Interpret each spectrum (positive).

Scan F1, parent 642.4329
major (over 25%): 625.411 [C38H57O7+ (loss of NH3)]; 642.436 [C38H60NO7+ precursor]
moderate (5 to 25%): 105.072; 625.316
minor (up to 5%): 385.300; 480.409 [C29H54NO4+]
Result: Ion formula probably C38H60NO7+. Estimated probability 0.51. Elutes at 5.1 min.
Possible structures for C38H56O7 [M+NH4]+ (probability): CCCCCCCCCCCCCCCC(=O)OCC(O)C1OC(c2ccc(C)cc2)OC2COC(c3ccc(C)cc3)OC21 (in silico) 0.10; none of these 0.90

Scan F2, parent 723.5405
major (over 25%): 664.466 [C36H68NNaO6P+ (loss of C3H9N)]; 723.540 [C39H77N2NaO6P+ precursor]
moderate (5 to 25%): 540.474 [C34H63NNaO2+]
Result: A weak lead: SM 34:2;O2, C39H77N2O6P, [M+Na]+. Estimated probability 0.55. Elutes at 5.4 min.

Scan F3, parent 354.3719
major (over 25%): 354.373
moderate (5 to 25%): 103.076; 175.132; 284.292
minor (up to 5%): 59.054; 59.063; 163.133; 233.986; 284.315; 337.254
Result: Small ions: 103.076 C5H11O2+. Formula: undetermined. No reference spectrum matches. Elutes at 5.2 min.

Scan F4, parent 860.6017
major (over 25%): 518.493 [C34H64NO2+]; 842.600 [C46H84NO12+ (loss of H2O)]; 860.608 [C46H86NO13+ precursor]
moderate (5 to 25%): 262.254 [C18H32N+]; 500.482 [C34H62NO+]; 536.503 [C34H66NO3+]; 800.530; 802.527 [C42H76NO13+ (loss of C4H10)]
minor (up to 5%): 680.546 [C40H74NO7+]
Result: A weak lead: Hex2Cer 34:2;O2, C46H85NO13, [M+H]+. Estimated probability 0.82. Elutes at 5.4 min.

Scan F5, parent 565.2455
major (over 25%): 509.185 [C25H35O7P2+ (loss of C4H8)]; 565.246 [C29H43O7P2+ precursor]
moderate (5 to 25%): 223.052 [C11H12O3P+]; 271.205 [C19H27O+]; 279.114; 335.177; 453.122 [C21H27O7P2+]
minor (up to 5%): 397.057
Result: Ion formula probably C29H43O7P2+. Estimated probability 0.58. Elutes at 4.8 min.

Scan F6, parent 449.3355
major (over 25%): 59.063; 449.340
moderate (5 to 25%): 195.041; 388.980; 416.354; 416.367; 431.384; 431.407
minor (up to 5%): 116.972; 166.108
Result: Ion formula probably C29H46NaO2+. This ion alone may not settle the call. Elutes at 5.1 min.

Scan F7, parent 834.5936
major (over 25%): 492.475 [C32H62NO2+]; 816.581 [C44H82NO12+ (loss of H2O)]; 834.591 [C44H84NO13+ precursor]
moderate (5 to 25%): 236.237 [C16H30N+]; 264.269 [C18H34N+]; 474.466 [C32H60NO+]; 510.488 [C32H64NO3+]; 654.534 [C38H72NO7+]; 774.515
Result: A weak lead: Hex2Cer 32:1;O2, C44H83NO13, [M+H]+. Estimated probability 0.57. Elutes at 5.3 min.

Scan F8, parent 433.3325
major (over 25%): 149.023 [C8H5O3+]; 433.329 [C27H45O4+ precursor]
moderate (5 to 25%): 71.086 [C5H11+]; 85.103; 127.148 [C9H19+]; 141.166; 275.164 [C17H23O3+]; 289.177; 293.174 [C17H25O4+]; 307.190 [C18H27O4+]
Result: C27H45O4+; most likely C27H44O4 as [M+H]+. No structure assigned. Estimated probability 0.99. Elutes at 5.2 min.
Possible structures for C27H44O4 [M+H]+ (probability): 2-O-decyl 1-O-nonyl benzene-1,2-dicarboxylate, CCCCCCCCCCOC(=O)c1ccccc1C(=O)OCCCCCCCCC 0.30; CC(C)CCCCCCCOC(=O)c1ccccc1C(=O)OCCCCCCC(C)C 0.03; CC(CCCOC(=O)c1ccccc1C(=O)OCCC(C)CC(C)(C)C)CC(C)(C)C (in silico) 0.03; none of these 0.64

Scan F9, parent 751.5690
major (over 25%): 692.496 [C38H72NNaO6P+ (loss of C3H9N)]; 751.570 [C41H81N2NaO6P+ precursor]
moderate (5 to 25%): 568.503
Result: Likely the lipid SM 36:2;O2 (C41H81N2O6P, [M+Na]+). Estimated probability 0.82. Elutes at 6.1 min.

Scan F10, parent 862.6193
major (over 25%): 520.508 [C34H66NO2+]; 844.613 [C46H86NO12+ (loss of H2O)]; 862.622 [C46H88NO13+ precursor]
moderate (5 to 25%): 264.268 [C18H34N+]; 502.497 [C34H64NO+]; 538.518 [C34H68NO3+]; 682.561 [C40H76NO7+]; 804.551 [C42H78NO13+ (loss of C4H10)]
minor (up to 5%): 802.543
Result: A weak lead: Hex2Cer 34:1;O2, C46H87NO13, [M+H]+. Estimated probability 0.67. Elutes at 5.9 min.

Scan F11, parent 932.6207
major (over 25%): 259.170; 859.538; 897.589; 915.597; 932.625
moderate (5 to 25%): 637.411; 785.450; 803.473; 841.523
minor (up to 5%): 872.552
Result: Precursor loses NH3 to 915.597, H2O + NH3 to 897.589. Formula: undetermined. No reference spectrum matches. Elutes at 5.3 min.

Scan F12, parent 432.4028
major (over 25%): 397.367 [C25H49O3+ (loss of H2O + NH3)]; 415.378 [C25H51O4+ (loss of NH3)]
moderate (5 to 25%): 323.330 [C22H43O+]
Result: A weak lead: MG 22:0, C25H50O4, [M+NH4]+. Estimated probability 0.66. Elutes at 5.6 min.

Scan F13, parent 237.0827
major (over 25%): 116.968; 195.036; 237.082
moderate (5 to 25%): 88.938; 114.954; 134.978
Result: Reads as calcium adduct ion (CaC8H21O3S+). Estimated probability 0.93. Elutes at 5.2 min.

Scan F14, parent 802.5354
major (over 25%): 802.534 [C44H78NNaO8P+ precursor]
moderate (5 to 25%): 619.467; 743.459 [C41H69NaO8P+ (loss of C3H9N)]
minor (up to 5%): 146.981 [C2H5NaO4P+]; 184.073; 219.174 [C15H23O+]; 220.180; 597.488; 756.548; 785.526
Result: Likely the lipid PC 36:5 (C44H78NO8P, [M+Na]+). Estimated probability 0.85. Elutes at 5.8 min.

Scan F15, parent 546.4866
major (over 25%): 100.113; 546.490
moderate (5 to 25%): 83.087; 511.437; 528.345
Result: Small ions: 100.113 C6H14N+. Candidate ion formulas, none certain: C35H64NO3+ 0.52. The first would be C35H63NO3 as [M+H]+. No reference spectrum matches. Elutes at 5.6 min.

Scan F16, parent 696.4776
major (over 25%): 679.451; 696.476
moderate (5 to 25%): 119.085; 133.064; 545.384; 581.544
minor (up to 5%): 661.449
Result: Precursor loses NH3 to 679.451. Candidate ion formulas, none certain: C37H66N3O9+ 0.51; C40H67NNaO7+ 0.21. The first would be C37H62N2O9 as [M+NH4]+. Assuming C37H66N3O9+: peaks explained: 679.451 C37H63N2O9+, 133.064 C9H9O+, 119.085 C9H11+. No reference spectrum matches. Elutes at 5.7 min.

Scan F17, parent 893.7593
major (over 25%): 429.371 [C29H49O2+]
moderate (5 to 25%): 614.522; 615.531 [C40H71O4+]; 616.526 [C43H68O2+•]; 876.573
Result: Ion formula probably C58H101O6+. Estimated probability 0.67. Elutes at 5.6 min.

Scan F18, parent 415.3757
major (over 25%): 397.369 [C25H49O3+ (loss of H2O)]
moderate (5 to 25%): 305.323 [C22H41+]; 323.333 [C22H43O+ (loss of C3H8O3)]; 341.350; 364.265; 364.760; 415.378 [C25H51O4+ precursor]
Result: Ion formula probably C25H51O4+. This ion alone may not settle the call. Estimated probability 0.81. Elutes at 5.6 min.

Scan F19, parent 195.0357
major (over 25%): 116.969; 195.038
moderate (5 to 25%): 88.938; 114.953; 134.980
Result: Reads as inorganic or metal-containing ion. Estimated probability 0.80. Elutes at 5.7 min.

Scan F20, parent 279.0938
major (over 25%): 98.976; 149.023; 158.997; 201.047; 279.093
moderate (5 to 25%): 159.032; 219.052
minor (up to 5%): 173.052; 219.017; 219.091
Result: Triphenylphosphine oxide, O=P(c1ccccc1)(c1ccccc1)c1ccccc1 or a close isomer (C18H15OP, [M+H]+). Elutes at 5.2 min.

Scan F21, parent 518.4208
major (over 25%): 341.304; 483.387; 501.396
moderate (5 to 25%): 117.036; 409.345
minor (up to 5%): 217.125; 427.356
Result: Precursor loses NH3 to 501.396, H2O + NH3 to 483.387. Candidate ion formulas, none certain: C32H56NO4+ 0.66; C29H60NO4S+ 0.34. The first would be C32H52O4 as [M+NH4]+. Assuming C32H56NO4+: main product ions: 501.396 C32H53O4+, 483.387 C32H51O3+, 427.356 C29H47O2+, 409.345 C29H45O+, 341.304 C21H41O3+. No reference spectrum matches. Elutes at 5.8 min.

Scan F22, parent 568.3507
major (over 25%): 439.206 [C26H32O4P+]; 495.266 [C30H40O4P+ (loss of C4H11N)]; 551.328 [C34H48O4P+ (loss of NH3)]
moderate (5 to 25%): 327.076 [C18H16O4P+]; 383.142 [C22H24O4P+]; 568.354 [C34H51NO4P+ precursor]
Result: C34H51NO4P+; most likely C34H47O4P as [M+NH4]+. No structure assigned. Estimated probability 0.90. Elutes at 5.8 min.
Possible structures for C34H47O4P [M+NH4]+ (probability): bis(2,4-ditert-butylphenyl) phenyl phosphate, CC(C)(C)c1ccc(OP(=O)(Oc2ccccc2)Oc2ccc(C(C)(C)C)cc2C(C)(C)C)c(C(C)(C)C)c1 0.22; CC(C)(C)c1ccc(OP(=O)(Oc2ccc(C(C)(C)C)cc2)Oc2ccc(C(C)(C)C)cc2C(C)(C)C)cc1 (in silico) 0.12; none of these 0.66

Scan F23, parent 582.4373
major (over 25%): 413.324 [C24H45O5+]; 431.335 [C24H47O6+]; 565.408 [C33H57O7+ (loss of NH3)]
moderate (5 to 25%): 129.056 [C6H9O3+]; 147.067; 267.266; 547.400 [C33H55O6+ (loss of H2O + NH3)]; 565.244; 582.435 [C33H60NO7+ precursor]
Result: Ion formula probably C33H60NO7+. Estimated probability 0.64. Elutes at 4.8 min.

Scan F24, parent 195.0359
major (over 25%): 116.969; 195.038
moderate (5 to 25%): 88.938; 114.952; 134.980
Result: Reads as inorganic or metal-containing ion. Estimated probability 0.80. Elutes at 5.2 min.

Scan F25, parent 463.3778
major (over 25%): 403.357 [C27H47O2+ (loss of C2H4O2)]; 428.359; 445.368 [C29H49O3+ (loss of H2O)]; 463.377 [C29H51O4+ precursor]
moderate (5 to 25%): 125.060 [C7H9O2+]; 165.090 [C10H13O2+]; 167.070 [C9H11O3+]; 337.347 [C23H45O+]; 428.250; 446.128
Result: Ion formula probably C29H51O4+. Estimated probability 0.80. Elutes at 5.0 min.
Possible structures for C29H50O4 [M+H]+ (probability): CC(C)C(C)C(C)CC(C)(O)C1=CCC2C3CC(O)C4(O)CC(O)CCC4(C)C3CCC12C 0.16; CC(CC(C)C(C)C(C)(C)O)C1=CCC2C3CC(O)C4(O)CC(O)CCC4(C)C3CCC12C 0.09; CC(C)CCCC(C)C1CCC2C3CCC4(O)CC(O)C(CC(=O)O)CC4(C)C3CCC12C 0.04; none of these 0.71

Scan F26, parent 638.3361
major (over 25%): 621.310 [C33H51O7P2+ (loss of NH3)]
moderate (5 to 25%): 453.120 [C21H27O7P2+]; 509.183 [C25H35O7P2+]; 565.245 [C29H43O7P2+ (loss of C4H11N)]; 638.334 [C33H54NO7P2+ precursor]
minor (up to 5%): 335.178
Result: Ion formula probably C33H54NO7P2+. Estimated probability 0.59. Elutes at 5.2 min.
Possible structures for C33H50O7P2 [M+NH4]+ (probability): CC(C)(C)c1ccc(OP2OCC3(CO2)COP(=O)(Oc2ccc(C(C)(C)C)cc2C(C)(C)C)OC3)c(C(C)(C)C)c1 0.39; none of these 0.61

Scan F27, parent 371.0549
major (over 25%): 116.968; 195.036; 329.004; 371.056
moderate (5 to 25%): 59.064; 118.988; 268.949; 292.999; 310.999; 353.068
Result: Reads as metal adduct ion. This scan alone may not settle the call. Estimated probability 0.69. Elutes at 5.2 min.

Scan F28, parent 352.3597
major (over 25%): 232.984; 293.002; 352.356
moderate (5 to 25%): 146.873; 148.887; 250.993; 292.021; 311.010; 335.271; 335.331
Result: Formula: undetermined. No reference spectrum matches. Elutes at 5.1 min.

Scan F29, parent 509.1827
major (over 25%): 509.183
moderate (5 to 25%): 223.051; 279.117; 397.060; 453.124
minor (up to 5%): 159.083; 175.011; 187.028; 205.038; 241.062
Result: Reads as metal adduct ion. Estimated probability 0.66. Elutes at 4.8 min.

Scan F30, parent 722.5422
major (over 25%): 722.546 [C40H78NNaO6P+ precursor]
moderate (5 to 25%): 502.496; 520.510; 693.010
minor (up to 5%): 184.076 [C12H10NO+]; 280.266; 346.021; 462.799; 521.513; 682.454
Result: Ion formula probably C40H78NNaO6P+. This ion alone may not settle the call. Estimated probability 0.80. Elutes at 5.9 min.

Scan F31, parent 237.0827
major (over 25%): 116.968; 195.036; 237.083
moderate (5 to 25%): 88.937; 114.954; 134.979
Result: Reads as calcium adduct ion (CaC8H21O3S+). Estimated probability 0.93. Elutes at 5.8 min.

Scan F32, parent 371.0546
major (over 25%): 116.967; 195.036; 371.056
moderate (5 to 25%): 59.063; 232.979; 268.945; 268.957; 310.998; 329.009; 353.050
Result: Reads as metal adduct ion. Estimated probability 0.78. Elutes at 5.6 min.

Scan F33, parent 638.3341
major (over 25%): 509.187 [C25H35O7P2+]; 621.309 [C33H51O7P2+ (loss of NH3)]; 638.335 [C33H54NO7P2+ precursor]
moderate (5 to 25%): 453.116; 565.245
Result: Ion formula probably C33H54NO7P2+. Estimated probability 0.59. Elutes at 5.8 min.
Possible structures for C33H50O7P2 [M+NH4]+ (probability): CC(C)(C)c1ccc(OP2OCC3(CO2)COP(=O)(Oc2ccc(C(C)(C)C)cc2C(C)(C)C)OC3)c(C(C)(C)C)c1 0.39; none of these 0.61

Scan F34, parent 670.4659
major (over 25%): 119.086 [C9H11+]; 653.440 [C40H61O7+ (loss of NH3)]; 670.467 [C40H64NO7+ precursor]
moderate (5 to 25%): 519.367 [C31H51O6+]
Result: C40H64NO7+; most likely C40H60O7 as [M+NH4]+. No structure assigned. Estimated probability 0.79. Elutes at 5.5 min.
Possible structures for C40H60O7 [M+NH4]+ (probability): CCCCCCCCCCCCCCCCCC(=O)OCC(O)C1OC(c2ccc(C)cc2)OC2COC(c3ccc(C)cc3)OC21 0.30; CCCCCCCCCCCCCCCCCC(=O)OCC(O)C1OC(c2ccc(C)c(C)c2)OC2COC(c3ccccc3)OC21 (in silico) 0.03; CCCCCCCCCCCCCCCC(=O)OCC(O)C1OC(c2ccc(CC)cc2)OC2COC(c3ccc(CC)cc3)OC21 (in silico) 0.03; none of these 0.64

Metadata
Species: Homo sapiens
Study design: Fasted plasma from bipolar disorder patients and healthy controls was profiled by lipidomics after a 7-day diet journaling period. The aim is to find differences in lipid concentrations between bipolar and control subjects while correcting for diet, age, gender and medication.
Sample: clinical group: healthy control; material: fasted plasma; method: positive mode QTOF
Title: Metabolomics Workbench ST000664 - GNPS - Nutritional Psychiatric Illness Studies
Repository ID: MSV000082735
